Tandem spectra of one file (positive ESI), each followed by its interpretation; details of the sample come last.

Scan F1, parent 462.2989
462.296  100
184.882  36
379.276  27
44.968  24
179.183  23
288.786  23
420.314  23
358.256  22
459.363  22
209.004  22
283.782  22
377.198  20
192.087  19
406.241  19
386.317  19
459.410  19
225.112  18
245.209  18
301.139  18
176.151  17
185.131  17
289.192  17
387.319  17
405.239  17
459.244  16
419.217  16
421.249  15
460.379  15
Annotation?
Tentative composition C28H41NNaO3+. Another ion of the same compound would help confirm this. Some main peaks are unassigned, so the spectrum may be mixed. Elutes at 441 s.

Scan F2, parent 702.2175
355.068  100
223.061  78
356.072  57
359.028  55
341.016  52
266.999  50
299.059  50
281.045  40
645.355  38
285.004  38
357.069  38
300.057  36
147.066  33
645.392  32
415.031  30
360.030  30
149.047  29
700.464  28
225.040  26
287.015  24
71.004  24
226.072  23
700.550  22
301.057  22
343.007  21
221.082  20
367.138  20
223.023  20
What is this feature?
Likely siloxane background ion. This scan alone may not settle the call. Elutes at 498 s.

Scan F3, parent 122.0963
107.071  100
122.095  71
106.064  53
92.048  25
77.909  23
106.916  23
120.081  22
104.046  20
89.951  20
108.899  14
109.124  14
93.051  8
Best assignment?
Ion formula C8H12N+; adduct and structure open. Some main peaks are unassigned, so the spectrum may be mixed. Elutes at 542 s.

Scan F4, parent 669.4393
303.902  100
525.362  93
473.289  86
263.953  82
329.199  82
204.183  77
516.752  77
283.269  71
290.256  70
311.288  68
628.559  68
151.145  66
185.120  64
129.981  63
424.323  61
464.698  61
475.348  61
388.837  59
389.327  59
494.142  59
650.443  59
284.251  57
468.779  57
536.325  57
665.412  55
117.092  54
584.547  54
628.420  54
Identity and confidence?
Tentative composition C42H63NaO3P+. Another ion of the same compound would help confirm this. Elutes at 550 s.

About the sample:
MS platform: maXis
Dose: 10 µM
Extract: methanol
Run type: standard
Study: NIH Pharmacologically Active Library
